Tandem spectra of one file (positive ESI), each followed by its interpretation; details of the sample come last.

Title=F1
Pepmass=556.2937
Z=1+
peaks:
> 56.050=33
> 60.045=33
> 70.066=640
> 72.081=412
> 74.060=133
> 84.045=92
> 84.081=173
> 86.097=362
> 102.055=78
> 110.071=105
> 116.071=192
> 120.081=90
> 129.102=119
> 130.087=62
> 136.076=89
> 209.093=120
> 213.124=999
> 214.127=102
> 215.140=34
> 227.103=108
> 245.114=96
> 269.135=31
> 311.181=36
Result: Low-mass fragments fit 120.081 C8H10N+, 116.071 C5H10NO2+, 102.055 C4H8NO2+, 86.097 C5H12N+, 84.081 C5H10N+, 84.045 C4H6NO+, 74.060 C3H8NO+, 72.081 C4H10N+, 70.066 C4H8N+. No confident formula. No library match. RT = 2.2 min

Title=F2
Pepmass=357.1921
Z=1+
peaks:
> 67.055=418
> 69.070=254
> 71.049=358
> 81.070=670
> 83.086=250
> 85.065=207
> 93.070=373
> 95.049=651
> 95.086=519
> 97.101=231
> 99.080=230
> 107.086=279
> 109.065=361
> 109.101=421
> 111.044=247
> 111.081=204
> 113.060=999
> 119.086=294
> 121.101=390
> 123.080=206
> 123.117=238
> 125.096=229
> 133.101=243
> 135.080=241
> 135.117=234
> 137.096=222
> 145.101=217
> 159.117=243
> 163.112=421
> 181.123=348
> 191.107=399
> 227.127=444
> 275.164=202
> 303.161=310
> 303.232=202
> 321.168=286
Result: Mass differences fit 3 H2O to 303.161. Low-mass fragments fit 159.117 C12H15+, 145.101 C11H13+, 135.117 C10H15+, 123.117 C9H15+, 119.086 C9H11+, 109.101 C8H13+, 107.086 C8H11+, 97.101 C7H13+, 95.086 C7H11+, 93.070 C7H9+, 83.086 C6H11+, 81.070 C6H9+, 69.070 C5H9+, 67.055 C5H7+. Candidate ion formulas, none certain: C17H30N2O4P+ (score 0.09, explains 96%). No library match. RT = 3.3 min

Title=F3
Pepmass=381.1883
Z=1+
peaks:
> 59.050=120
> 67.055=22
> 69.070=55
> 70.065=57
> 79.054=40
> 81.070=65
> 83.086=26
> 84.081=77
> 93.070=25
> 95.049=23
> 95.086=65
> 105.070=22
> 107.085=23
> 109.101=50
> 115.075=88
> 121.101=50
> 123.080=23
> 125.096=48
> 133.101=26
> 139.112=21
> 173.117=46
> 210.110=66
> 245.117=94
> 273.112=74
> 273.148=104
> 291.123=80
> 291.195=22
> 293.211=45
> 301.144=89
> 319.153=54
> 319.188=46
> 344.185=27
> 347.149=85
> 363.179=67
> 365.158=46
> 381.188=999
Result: Mass differences fit H2O to 363.179. Low-mass fragments fit 109.101 C8H13+, 107.085 C8H11+, 105.070 C8H9+, 95.086 C7H11+, 93.070 C7H9+, 84.081 C5H10N+, 83.086 C6H11+, 81.070 C6H9+, 79.054 C6H7+, 70.065 C4H8N+, 69.070 C5H9+, 67.055 C5H7+, 59.050 C3H7O+. No confident formula. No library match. RT = 3.3 min

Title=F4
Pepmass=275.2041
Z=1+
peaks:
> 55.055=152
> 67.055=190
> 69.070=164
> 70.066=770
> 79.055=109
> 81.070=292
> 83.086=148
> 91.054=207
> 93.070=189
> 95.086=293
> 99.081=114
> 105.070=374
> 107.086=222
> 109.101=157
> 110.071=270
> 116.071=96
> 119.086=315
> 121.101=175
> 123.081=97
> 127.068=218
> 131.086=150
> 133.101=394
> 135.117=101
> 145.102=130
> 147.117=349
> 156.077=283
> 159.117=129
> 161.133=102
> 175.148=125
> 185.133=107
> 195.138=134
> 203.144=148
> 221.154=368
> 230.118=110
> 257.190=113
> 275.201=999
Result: Low-mass fragments fit 83.086 C6H11+, 70.066 C4H8N+, 69.070 C5H9+, 67.055 C5H7+, 55.055 C4H7+. No confident formula. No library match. RT = 3.3 min

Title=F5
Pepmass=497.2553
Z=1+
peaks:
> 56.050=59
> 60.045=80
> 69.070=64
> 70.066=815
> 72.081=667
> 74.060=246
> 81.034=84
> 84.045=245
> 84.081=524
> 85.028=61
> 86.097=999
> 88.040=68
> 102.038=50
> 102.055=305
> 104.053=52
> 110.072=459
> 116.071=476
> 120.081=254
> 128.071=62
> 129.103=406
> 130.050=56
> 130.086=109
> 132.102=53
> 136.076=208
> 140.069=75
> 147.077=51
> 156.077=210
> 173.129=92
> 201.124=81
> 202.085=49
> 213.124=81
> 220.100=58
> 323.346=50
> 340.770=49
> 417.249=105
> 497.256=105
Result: Low-mass fragments fit 132.102 C6H14NO2+, 130.050 C5H8NO3+, 129.103 C6H13N2O+, 120.081 C8H10N+, 116.071 C5H10NO2+, 102.055 C4H8NO2+, 88.040 C3H6NO2+, 86.097 C5H12N+, 85.028 C4H5O2+, 84.081 C5H10N+, 84.045 C4H6NO+, 74.060 C3H8NO+, 72.081 C4H10N+, 70.066 C4H8N+, 69.070 C5H9+, 60.045 C2H6NO+, 56.050 C3H6N+. No confident formula. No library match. RT = 2.0 min

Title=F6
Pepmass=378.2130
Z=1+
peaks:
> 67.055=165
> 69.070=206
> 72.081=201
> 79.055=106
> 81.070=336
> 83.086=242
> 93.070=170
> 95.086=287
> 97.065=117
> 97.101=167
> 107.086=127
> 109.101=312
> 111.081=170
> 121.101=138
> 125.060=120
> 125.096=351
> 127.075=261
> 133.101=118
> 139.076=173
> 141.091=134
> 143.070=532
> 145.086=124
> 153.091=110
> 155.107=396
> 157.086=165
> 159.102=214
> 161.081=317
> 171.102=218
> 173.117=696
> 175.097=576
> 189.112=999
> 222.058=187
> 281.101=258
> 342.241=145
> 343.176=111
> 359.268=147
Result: Mass differences fit H2O + NH3 to 343.176. Low-mass fragments fit 109.101 C8H13+, 107.086 C8H11+, 97.101 C7H13+, 95.086 C7H11+, 93.070 C7H9+, 83.086 C6H11+, 81.070 C6H9+, 79.055 C6H7+, 72.081 C4H10N+, 69.070 C5H9+, 67.055 C5H7+. Candidate ion formulas, none certain: C17H32NO8+ (score 0.45, explains 92%). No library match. RT = 3.6 min

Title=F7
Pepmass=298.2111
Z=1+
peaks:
> 55.055=35
> 67.055=36
> 69.070=73 [C5H9+]
> 70.065=229 [C4H8N+]
> 71.086=38 [C5H11+]
> 72.081=116 [C4H10N+]
> 82.065=110 [C5H8N+]
> 84.081=909 [C5H10N+]
> 86.097=229 [C5H12N+]
> 87.044=37 [C4H7O2+]
> 93.070=41 [C7H9+]
> 99.044=65 [C5H7O2+]
> 99.081=67 [C6H11O+]
> 101.060=34
> 102.055=36
> 103.039=36 [C4H7O3+]
> 110.071=609 [C5H8N3+]
> 112.087=77 [C5H10N3+]
> 116.071=39 [C5H10NO2+]
> 120.081=40 [C8H10N+]
> 125.096=88 [C8H13O+]
> 130.086=220 [C6H12NO2+]
> 138.092=86 [C8H12NO+]
> 152.071=68 [C8H10NO2+]
> 156.077=211 [C6H10N3O2+]
> 164.107=38 [C10H14NO+]
> 188.071=61
> 192.102=98
> 217.171=124 [C14H21N2+ (loss of CH7NO3)]
> 220.171=37 [C14H22NO+ (loss of CH6N2O2)]
> 235.181=166 [C14H23N2O+ (loss of CH5NO2)]
> 236.166=87 [C14H22NO2+ (loss of CH6N2O)]
> 252.207=209 [C14H26N3O+ (loss of CH2O2)]
> 253.191=93 [C14H25N2O2+ (loss of CH3NO)]
> 281.186=330 [C15H25N2O3+ (loss of NH3)]
> 298.213=999 [C15H28N3O3+ (precursor)]
Result: Tentative composition C15H28N3O3+. This scan alone may not settle the call. RT = 2.1 min

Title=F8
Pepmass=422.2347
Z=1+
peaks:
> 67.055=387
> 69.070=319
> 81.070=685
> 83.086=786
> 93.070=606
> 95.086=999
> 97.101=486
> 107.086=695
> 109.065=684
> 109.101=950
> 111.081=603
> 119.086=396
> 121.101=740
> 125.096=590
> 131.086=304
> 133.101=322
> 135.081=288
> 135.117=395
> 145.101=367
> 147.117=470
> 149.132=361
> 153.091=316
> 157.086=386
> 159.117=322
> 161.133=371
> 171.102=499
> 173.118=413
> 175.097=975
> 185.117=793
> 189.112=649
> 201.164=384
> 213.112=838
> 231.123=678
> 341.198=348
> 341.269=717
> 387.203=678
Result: Low-mass fragments fit 161.133 C12H17+, 159.117 C12H15+, 149.132 C11H17+, 147.117 C11H15+, 145.101 C11H13+, 135.117 C10H15+, 131.086 C10H11+, 119.086 C9H11+, 109.101 C8H13+, 107.086 C8H11+, 97.101 C7H13+, 95.086 C7H11+, 93.070 C7H9+, 83.086 C6H11+, 81.070 C6H9+, 69.070 C5H9+, 67.055 C5H7+. No confident formula. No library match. RT = 3.5 min

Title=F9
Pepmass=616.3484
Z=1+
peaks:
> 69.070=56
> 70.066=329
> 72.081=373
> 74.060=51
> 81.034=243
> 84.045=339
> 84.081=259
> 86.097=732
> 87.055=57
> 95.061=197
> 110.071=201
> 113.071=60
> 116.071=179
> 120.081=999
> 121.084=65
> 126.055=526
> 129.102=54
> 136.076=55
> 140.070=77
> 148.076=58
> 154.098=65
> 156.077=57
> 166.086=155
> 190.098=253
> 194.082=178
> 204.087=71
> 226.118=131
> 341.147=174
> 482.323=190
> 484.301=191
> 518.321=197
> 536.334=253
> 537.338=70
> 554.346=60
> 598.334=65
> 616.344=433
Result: Low-mass fragments fit 120.081 C8H10N+, 116.071 C5H10NO2+, 113.071 C5H9N2O+, 95.061 C5H7N2+, 87.055 C3H7N2O+, 86.097 C5H12N+, 84.081 C5H10N+, 84.045 C4H6NO+, 74.060 C3H8NO+, 72.081 C4H10N+, 70.066 C4H8N+, 69.070 C5H9+. No confident formula. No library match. RT = 3.0 min

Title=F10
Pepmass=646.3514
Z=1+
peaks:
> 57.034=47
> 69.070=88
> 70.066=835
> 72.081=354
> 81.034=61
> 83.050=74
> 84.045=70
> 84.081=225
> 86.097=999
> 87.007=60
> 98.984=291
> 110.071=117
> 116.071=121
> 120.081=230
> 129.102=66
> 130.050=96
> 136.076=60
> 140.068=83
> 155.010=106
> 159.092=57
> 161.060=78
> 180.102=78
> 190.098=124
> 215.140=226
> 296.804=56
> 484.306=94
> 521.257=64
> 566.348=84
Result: Low-mass fragments fit 159.092 C10H11N2+, 130.050 C5H8NO3+, 120.081 C8H10N+, 116.071 C5H10NO2+, 87.007 C3H3O3+, 86.097 C5H12N+, 84.081 C5H10N+, 84.045 C4H6NO+, 72.081 C4H10N+, 70.066 C4H8N+, 69.070 C5H9+. No confident formula. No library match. RT = 3.1 min

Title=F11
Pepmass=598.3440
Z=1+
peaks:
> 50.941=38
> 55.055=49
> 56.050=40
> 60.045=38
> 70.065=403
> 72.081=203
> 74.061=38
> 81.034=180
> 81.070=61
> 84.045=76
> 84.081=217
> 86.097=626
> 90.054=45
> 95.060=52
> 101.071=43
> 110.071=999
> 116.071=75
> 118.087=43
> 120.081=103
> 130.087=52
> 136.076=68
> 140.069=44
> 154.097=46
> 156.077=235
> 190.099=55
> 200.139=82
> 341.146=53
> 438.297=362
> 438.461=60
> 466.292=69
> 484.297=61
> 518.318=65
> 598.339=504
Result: Low-mass fragments fit 120.081 C8H10N+, 116.071 C5H10NO2+, 95.060 C5H7N2+, 86.097 C5H12N+, 84.081 C5H10N+, 84.045 C4H6NO+, 81.070 C6H9+, 72.081 C4H10N+, 70.065 C4H8N+. No confident formula. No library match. RT = 3.0 min

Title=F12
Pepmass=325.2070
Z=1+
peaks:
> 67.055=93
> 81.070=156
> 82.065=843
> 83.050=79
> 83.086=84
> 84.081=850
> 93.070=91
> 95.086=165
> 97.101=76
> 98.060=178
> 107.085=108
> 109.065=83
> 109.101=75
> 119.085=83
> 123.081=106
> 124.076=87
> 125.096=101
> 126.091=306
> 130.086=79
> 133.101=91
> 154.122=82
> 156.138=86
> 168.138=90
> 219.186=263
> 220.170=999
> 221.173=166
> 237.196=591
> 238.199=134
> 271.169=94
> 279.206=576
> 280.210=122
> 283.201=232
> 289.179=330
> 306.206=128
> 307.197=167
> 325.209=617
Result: Mass differences fit H2O to 307.197. Low-mass fragments fit 119.085 C9H11+, 109.101 C8H13+, 107.085 C8H11+, 97.101 C7H13+, 95.086 C7H11+, 93.070 C7H9+, 84.081 C5H10N+, 83.086 C6H11+, 82.065 C5H8N+, 81.070 C6H9+, 67.055 C5H7+. No confident formula. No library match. RT = 3.1 min

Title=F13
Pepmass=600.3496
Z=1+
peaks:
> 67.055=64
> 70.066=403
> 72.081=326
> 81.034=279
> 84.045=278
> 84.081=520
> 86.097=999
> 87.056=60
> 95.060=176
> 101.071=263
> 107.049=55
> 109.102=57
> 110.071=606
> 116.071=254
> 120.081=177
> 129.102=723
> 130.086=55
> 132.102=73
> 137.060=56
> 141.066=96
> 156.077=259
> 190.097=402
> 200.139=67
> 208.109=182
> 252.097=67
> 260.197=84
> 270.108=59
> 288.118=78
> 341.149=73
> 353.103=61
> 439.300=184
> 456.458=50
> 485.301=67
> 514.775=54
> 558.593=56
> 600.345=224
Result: Low-mass fragments fit 141.066 C6H9N2O2+, 120.081 C8H10N+, 116.071 C5H10NO2+, 109.102 C8H13+, 101.071 C4H9N2O+, 95.060 C5H7N2+, 87.056 C3H7N2O+, 86.097 C5H12N+, 84.081 C5H10N+, 84.045 C4H6NO+, 72.081 C4H10N+, 70.066 C4H8N+, 67.055 C5H7+. No confident formula. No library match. RT = 3.0 min

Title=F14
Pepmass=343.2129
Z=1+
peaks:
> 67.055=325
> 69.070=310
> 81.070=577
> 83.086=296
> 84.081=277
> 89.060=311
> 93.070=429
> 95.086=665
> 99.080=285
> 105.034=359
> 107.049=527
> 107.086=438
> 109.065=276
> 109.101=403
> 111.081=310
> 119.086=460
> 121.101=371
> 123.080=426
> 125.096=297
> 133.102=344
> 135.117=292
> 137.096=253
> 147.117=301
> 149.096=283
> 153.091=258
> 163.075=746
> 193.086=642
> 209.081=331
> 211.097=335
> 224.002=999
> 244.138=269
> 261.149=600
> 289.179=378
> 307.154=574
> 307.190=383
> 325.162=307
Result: Low-mass fragments fit 147.117 C11H15+, 135.117 C10H15+, 119.086 C9H11+, 109.101 C8H13+, 107.086 C8H11+, 95.086 C7H11+, 93.070 C7H9+, 89.060 C4H9O2+, 84.081 C5H10N+, 83.086 C6H11+, 81.070 C6H9+, 69.070 C5H9+, 67.055 C5H7+. No confident formula. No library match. RT = 3.4 min

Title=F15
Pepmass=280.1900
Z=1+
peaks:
> 57.070=42 [C4H9+]
> 67.055=91 [C5H7+]
> 69.070=88 [C5H9+]
> 81.034=88 [C5H5O+]
> 81.070=172 [C6H9+]
> 84.081=475 [C5H10N+]
> 86.097=68 [C5H12N+]
> 93.070=108 [C7H9+]
> 95.086=142 [C7H11+]
> 97.065=41 [C6H9O+]
> 105.070=75 [C8H9+]
> 107.086=74 [C8H11+]
> 109.065=44 [C7H9O+]
> 109.101=107 [C8H13+]
> 119.085=42 [C9H11+]
> 121.101=81
> 123.044=41 [C7H7O2+]
> 123.081=62 [C8H11O+]
> 123.117=41 [C9H15+]
> 124.087=167
> 128.070=84 [C6H10NO2+]
> 130.086=40 [C6H12NO2+]
> 133.101=106
> 147.116=76
> 149.023=239 [C8H5O3+]
> 156.011=83
> 204.044=255
> 217.172=127
> 234.185=119 [C15H24NO+ (loss of CH2O2)]
> 235.181=95
> 245.153=95 [C16H21O2+ (loss of H2O + NH3)]
> 257.069=120
> 261.146=45
> 262.180=404 [C16H24NO2+ (loss of H2O)]
> 263.128=88
> 280.190=999 [C16H26NO3+ (precursor)]
Result: Likely formula C16H25NO3 ([M+H]+, ion C16H26NO3+). This scan alone may not settle the call. RT = 2.9 min.
Ranked candidates for C16H25NO3 [M+H]+: Pyreudione E, CCCCCCCC(O)=C1C(=O)C2CCCCN2C1=O (0.07); 11-(5-formyl-1H-pyrrol-2-yl)undecanoic acid, O=Cc1ccc(CCCCCCCCCCC(=O)O)[nH]1 (0.03); none of these (0.90)

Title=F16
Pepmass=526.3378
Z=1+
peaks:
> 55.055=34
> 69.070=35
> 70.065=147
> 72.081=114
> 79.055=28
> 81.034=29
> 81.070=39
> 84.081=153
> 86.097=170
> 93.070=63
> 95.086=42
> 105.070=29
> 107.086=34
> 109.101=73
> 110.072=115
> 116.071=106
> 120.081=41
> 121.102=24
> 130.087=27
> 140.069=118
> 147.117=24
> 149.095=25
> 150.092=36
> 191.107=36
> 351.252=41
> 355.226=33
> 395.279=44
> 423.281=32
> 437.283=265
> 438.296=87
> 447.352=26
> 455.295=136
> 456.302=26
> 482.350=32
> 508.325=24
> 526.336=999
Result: Mass differences fit CO2 to 482.350. Low-mass fragments fit 147.117 C11H15+, 130.087 C6H12NO2+, 120.081 C8H10N+, 116.071 C5H10NO2+, 109.101 C8H13+, 107.086 C8H11+, 105.070 C8H9+, 95.086 C7H11+, 93.070 C7H9+, 86.097 C5H12N+, 84.081 C5H10N+, 81.070 C6H9+, 79.055 C6H7+, 72.081 C4H10N+, 70.065 C4H8N+, 69.070 C5H9+, 55.055 C4H7+. No confident formula. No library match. RT = 3.2 min

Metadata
Source: Mus musculus
Acquired on: Q Exactive
Strain: C57BL/6N
Material: feces
Method: C18 UHPLC, Q Exactive, positive mode
Project: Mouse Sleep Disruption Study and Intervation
Keywords: Sleep Disruption
